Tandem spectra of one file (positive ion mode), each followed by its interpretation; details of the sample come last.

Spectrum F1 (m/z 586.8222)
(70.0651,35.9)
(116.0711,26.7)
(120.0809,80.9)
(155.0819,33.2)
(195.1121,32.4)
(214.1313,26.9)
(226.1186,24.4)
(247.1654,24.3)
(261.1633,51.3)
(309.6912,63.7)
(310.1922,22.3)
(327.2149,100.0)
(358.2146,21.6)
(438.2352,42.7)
Small ions: 120.0809 C8H10N+, 116.0711 C5H10NO2+, 70.0651 C4H8N+. Possible markers: 120.0809 (phenylalanine immonium), 70.0651 (proline immonium). Formula: undetermined. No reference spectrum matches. Elutes at 3.9 min.

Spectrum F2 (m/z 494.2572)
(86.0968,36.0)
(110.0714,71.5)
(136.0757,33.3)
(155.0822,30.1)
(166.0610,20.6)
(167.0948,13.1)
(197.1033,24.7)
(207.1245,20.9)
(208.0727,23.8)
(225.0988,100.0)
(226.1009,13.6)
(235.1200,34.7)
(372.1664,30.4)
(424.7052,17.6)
Small ions: 86.0968 C5H12N+. Possible markers: 86.0968 (leucine or isoleucine immonium). Formula: undetermined. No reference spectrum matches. Elutes at 3.9 min.

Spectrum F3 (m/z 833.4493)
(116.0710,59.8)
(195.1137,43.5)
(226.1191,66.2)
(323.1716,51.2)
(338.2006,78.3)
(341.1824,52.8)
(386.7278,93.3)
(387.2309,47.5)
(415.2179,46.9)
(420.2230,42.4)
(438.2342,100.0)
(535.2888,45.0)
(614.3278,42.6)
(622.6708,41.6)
Small ions: 116.0710 C5H10NO2+. Formula: undetermined. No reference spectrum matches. Elutes at 4.0 min.

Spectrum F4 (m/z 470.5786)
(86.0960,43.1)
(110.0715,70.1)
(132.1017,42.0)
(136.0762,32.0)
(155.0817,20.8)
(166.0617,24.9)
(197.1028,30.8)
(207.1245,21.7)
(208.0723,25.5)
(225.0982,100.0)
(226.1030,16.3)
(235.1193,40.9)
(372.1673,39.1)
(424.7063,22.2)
Small ions: 86.0960 C5H12N+. Possible markers: 86.0960 (leucine or isoleucine immonium). Formula: undetermined. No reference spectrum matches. Elutes at 4.0 min.

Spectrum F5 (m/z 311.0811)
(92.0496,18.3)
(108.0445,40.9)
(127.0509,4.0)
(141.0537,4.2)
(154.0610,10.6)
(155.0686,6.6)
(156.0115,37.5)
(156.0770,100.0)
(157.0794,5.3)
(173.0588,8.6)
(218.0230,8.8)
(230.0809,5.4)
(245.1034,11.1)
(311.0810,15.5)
Likely Sulfadimethoxine, COc1cc(NS(=O)(=O)c2ccc(N)cc2)nc(OC)n1 (C12H14N4O4S, [M+H]+). Likely class: Benzene and substituted derivatives. Estimated probability 0.79. Elutes at 4.0 min.
Ranked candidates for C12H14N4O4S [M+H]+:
Sulfadimethoxine, COc1cc(NS(=O)(=O)c2ccc(N)cc2)nc(OC)n1 79%
sulphamoprine, COc1cc(OC)nc(NS(=O)(=O)c2ccc(N)cc2)n1 9%
Sulfadoxine, COc1ncnc(NS(=O)(=O)c2ccc(N)cc2)c1OC 5%
something else 7%
Peaks:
311.0810: C12H15N4O4S+ precursor
245.1034: C12H13N4O2+ (loss of H2O2S)
218.0230: C6H8N3O4S+ (loss of C6H7N)
156.0770: C6H10N3O2+ (loss of C6H5NO2S)
156.0115: C6H6NO2S+ (loss of C6H9N3O2)
154.0610: C6H8N3O2+ (loss of C6H7NO2S)
127.0509: C5H7N2O2+ (loss of C7H8N2O2S)
108.0445: C6H6NO+
92.0496: C6H6N+

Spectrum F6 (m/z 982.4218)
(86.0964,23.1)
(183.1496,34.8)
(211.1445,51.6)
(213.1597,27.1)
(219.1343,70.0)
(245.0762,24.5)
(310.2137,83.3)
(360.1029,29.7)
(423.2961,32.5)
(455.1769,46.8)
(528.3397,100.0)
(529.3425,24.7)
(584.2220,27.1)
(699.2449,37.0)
Small ions: 86.0964 C5H12N+. Possible markers: 86.0964 (leucine or isoleucine immonium). Formula: undetermined. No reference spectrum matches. Elutes at 4.0 min.

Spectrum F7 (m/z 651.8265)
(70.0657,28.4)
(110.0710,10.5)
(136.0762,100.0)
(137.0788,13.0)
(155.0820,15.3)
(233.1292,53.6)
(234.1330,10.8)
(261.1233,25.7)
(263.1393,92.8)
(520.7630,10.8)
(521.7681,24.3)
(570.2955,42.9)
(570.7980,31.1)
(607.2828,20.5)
Small ions: 110.0710 C5H8N3+, 70.0657 C4H8N+. Possible markers: 70.0657 (proline immonium). Formula: undetermined. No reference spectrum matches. Elutes at 4.0 min.

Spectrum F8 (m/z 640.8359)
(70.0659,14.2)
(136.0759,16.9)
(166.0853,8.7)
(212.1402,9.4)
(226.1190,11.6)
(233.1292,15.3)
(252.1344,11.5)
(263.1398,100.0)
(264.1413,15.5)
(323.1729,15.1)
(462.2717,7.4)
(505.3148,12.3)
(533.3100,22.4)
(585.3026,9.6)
Small ions: 70.0659 C4H8N+. Formula: undetermined. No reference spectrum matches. Elutes at 4.1 min.

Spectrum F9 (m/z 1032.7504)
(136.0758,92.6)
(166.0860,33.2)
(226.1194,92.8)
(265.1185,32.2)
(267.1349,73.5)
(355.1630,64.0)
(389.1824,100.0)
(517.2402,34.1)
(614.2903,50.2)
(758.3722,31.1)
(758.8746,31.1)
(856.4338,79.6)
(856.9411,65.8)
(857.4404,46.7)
Formula: undetermined. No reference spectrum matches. Elutes at 4.1 min.

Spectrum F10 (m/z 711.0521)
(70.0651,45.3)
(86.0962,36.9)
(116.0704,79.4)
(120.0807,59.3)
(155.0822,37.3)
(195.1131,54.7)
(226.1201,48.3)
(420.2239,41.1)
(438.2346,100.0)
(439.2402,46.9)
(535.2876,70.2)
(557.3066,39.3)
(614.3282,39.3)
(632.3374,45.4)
Small ions: 120.0807 C8H10N+, 116.0704 C5H10NO2+, 86.0962 C5H12N+, 70.0651 C4H8N+. Possible markers: 120.0807 (phenylalanine immonium), 86.0962 (leucine or isoleucine immonium), 70.0651 (proline immonium). Formula: undetermined. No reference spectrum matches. Elutes at 4.1 min.

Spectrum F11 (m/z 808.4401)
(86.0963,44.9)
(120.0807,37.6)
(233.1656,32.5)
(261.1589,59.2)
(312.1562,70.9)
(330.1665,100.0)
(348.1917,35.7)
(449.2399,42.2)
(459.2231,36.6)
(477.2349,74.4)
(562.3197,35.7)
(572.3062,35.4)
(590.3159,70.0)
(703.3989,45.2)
Likely formula C38H61N7O12 ([M+H]+, ion C38H62N7O12+). Estimated probability 0.86. Elutes at 4.1 min.
Peaks:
703.3989: C32H57N5O12+•
562.3197: C23H44N7O9+
233.1656: C14H21N2O+
120.0807: C8H10N+
86.0963: C5H12N+

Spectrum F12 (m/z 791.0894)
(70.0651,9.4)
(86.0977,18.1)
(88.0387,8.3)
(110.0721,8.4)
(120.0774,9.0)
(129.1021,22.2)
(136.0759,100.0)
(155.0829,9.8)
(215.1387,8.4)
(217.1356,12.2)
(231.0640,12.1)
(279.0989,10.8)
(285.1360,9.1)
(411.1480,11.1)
Small ions: 88.0387 C3H6NO2+, 86.0977 C5H12N+, 70.0651 C4H8N+. Possible markers: 86.0977 (leucine or isoleucine immonium). Formula: undetermined. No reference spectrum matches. Elutes at 4.2 min.

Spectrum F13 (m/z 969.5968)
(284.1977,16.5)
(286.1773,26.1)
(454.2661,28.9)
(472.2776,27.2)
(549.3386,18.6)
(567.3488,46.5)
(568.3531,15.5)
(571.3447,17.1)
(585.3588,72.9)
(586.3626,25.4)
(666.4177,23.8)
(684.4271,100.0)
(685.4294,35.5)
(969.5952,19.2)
Ion formula probably C45H81N10O13+. Estimated probability 0.55. Elutes at 4.2 min.
Peaks:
969.5952: C45H81N10O13+ precursor
284.1977: C14H26N3O3+

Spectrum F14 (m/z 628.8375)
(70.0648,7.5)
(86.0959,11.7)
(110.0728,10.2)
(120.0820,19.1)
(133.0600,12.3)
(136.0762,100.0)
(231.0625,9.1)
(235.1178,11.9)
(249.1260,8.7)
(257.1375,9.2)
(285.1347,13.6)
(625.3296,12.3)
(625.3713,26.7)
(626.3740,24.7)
Small ions: 120.0820 C8H10N+, 86.0959 C5H12N+, 70.0648 C4H8N+. Possible markers: 120.0820 (phenylalanine immonium). Formula: undetermined. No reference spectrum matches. Elutes at 4.2 min.

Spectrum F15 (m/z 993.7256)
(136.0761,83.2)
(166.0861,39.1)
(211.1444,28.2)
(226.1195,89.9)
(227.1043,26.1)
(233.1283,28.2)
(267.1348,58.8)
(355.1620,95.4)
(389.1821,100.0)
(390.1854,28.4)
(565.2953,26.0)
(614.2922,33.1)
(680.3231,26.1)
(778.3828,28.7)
Formula: undetermined. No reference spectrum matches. Elutes at 4.2 min.

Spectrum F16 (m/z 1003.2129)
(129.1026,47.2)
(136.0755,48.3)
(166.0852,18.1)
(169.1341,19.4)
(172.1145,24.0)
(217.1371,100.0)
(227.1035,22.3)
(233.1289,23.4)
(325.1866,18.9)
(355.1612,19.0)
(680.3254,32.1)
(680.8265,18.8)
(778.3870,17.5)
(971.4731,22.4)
Formula: undetermined. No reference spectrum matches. Elutes at 4.2 min.

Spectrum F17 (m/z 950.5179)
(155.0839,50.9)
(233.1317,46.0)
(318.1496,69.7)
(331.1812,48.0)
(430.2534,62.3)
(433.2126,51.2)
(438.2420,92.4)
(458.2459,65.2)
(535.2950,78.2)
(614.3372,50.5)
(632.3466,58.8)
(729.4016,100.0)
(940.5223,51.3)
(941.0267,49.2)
Formula: undetermined. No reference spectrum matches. Elutes at 4.3 min.

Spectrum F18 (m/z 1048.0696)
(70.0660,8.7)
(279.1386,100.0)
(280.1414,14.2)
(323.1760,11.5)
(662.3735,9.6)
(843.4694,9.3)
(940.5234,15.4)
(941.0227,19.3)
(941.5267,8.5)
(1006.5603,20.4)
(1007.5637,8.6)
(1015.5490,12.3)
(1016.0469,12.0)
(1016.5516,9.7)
Neutral losses: CH4O to 1016.0469. Small ions: 70.0660 C4H8N+. Formula: undetermined. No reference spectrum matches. Elutes at 4.3 min.

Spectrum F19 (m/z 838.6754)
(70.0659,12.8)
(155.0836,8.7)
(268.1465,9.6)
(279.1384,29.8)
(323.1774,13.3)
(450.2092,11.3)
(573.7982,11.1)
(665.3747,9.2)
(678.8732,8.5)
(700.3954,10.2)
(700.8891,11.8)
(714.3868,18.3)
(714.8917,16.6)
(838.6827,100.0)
Small ions: 70.0659 C4H8N+. Possible markers: 70.0659 (proline immonium). Formula: undetermined. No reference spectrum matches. Elutes at 4.3 min.

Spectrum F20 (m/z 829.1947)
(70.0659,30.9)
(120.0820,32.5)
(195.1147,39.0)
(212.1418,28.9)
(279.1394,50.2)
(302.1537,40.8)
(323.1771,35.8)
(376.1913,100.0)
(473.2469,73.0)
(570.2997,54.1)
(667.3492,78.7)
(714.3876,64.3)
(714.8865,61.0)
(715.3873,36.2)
Small ions: 120.0820 C8H10N+, 70.0659 C4H8N+. Possible markers: 120.0820 (phenylalanine immonium), 70.0659 (proline immonium). Formula: undetermined. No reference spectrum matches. Elutes at 4.3 min.

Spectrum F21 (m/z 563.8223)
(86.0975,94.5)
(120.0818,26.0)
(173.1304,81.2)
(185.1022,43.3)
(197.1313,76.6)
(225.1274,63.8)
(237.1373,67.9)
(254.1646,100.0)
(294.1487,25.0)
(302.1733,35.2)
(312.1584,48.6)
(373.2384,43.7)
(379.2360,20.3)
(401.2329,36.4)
Small ions: 120.0818 C8H10N+, 86.0975 C5H12N+. Possible markers: 120.0818 (phenylalanine immonium), 86.0975 (leucine or isoleucine immonium). Formula: undetermined. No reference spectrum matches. Elutes at 4.3 min.

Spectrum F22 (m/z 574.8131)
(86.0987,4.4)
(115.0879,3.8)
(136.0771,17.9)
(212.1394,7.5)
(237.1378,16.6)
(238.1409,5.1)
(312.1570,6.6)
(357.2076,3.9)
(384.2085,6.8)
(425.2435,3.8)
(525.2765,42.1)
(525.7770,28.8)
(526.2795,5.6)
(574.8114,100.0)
Small ions: 136.0771 C8H10NO+, 115.0879 C5H11N2O+. Possible markers: 136.0771 (tyrosine immonium). Formula: undetermined. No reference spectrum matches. Elutes at 4.3 min.

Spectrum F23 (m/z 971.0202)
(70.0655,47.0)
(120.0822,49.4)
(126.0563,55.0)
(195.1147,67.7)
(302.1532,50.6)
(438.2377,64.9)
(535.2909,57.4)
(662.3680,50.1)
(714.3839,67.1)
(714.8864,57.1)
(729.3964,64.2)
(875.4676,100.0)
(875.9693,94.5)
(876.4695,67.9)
Small ions: 126.0563 C6H8NO2+, 120.0822 C8H10N+, 70.0655 C4H8N+. Possible markers: 120.0822 (phenylalanine immonium), 70.0655 (proline immonium). Formula: undetermined. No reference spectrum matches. Elutes at 4.4 min.

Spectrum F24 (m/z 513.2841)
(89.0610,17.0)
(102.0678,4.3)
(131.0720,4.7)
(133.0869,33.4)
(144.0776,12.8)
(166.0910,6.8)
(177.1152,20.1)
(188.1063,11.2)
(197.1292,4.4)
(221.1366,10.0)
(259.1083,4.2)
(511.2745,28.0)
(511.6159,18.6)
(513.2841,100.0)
Small ions: 133.0869 C6H13O3+, 89.0610 C4H9O2+. Possible markers: 133.0869 (polyethylene glycol unit), 89.0610 (polyethylene glycol unit). Formula: undetermined. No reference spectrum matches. Elutes at 4.5 min.

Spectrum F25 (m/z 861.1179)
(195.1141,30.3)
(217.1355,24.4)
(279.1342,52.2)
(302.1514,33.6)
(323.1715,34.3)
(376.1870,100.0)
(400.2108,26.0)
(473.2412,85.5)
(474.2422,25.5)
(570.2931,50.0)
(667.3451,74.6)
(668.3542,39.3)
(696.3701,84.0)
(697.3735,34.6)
Formula: undetermined. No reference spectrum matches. Elutes at 4.5 min.

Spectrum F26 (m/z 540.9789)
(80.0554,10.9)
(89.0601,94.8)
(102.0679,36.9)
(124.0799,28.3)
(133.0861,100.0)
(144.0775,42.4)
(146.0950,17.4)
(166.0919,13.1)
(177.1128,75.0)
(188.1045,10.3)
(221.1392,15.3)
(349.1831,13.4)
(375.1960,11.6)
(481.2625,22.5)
Small ions: 89.0601 C4H9O2+. Possible markers: 89.0601 (polyethylene glycol unit). Formula: undetermined. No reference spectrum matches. Elutes at 4.5 min.

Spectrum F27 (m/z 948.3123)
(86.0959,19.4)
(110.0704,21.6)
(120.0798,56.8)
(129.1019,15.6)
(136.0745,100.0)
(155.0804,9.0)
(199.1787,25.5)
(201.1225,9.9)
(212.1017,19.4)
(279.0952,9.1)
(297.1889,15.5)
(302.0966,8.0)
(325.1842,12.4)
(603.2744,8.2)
Small ions: 86.0959 C5H12N+. Possible markers: 86.0959 (leucine or isoleucine immonium). Formula: undetermined. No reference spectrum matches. Elutes at 4.8 min.

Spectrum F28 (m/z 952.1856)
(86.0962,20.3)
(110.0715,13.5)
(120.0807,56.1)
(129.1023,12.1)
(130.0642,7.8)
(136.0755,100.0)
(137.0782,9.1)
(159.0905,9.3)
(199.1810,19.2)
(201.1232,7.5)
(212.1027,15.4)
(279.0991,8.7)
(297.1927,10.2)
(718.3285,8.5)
Small ions: 120.0807 C8H10N+, 86.0962 C5H12N+. Possible markers: 120.0807 (phenylalanine immonium), 86.0962 (leucine or isoleucine immonium). Formula: undetermined. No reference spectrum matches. Elutes at 4.9 min.

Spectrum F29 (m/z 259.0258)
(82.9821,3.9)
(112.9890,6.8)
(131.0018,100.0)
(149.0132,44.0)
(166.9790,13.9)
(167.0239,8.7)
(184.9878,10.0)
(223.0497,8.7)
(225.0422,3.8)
Likely metal adduct ion. Estimated probability 0.82. Elutes at 5.0 min.

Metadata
Organism or sample type: Homo sapiens
Acquired on: maXis
Preparation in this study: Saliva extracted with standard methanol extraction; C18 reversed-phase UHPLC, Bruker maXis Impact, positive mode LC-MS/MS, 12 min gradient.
Time: time point 3
Extract: methanol
Material: saliva
Method: Vials
Project: SEED - Saliva Metabolomics
Tags: SEED, Saliva
Accession: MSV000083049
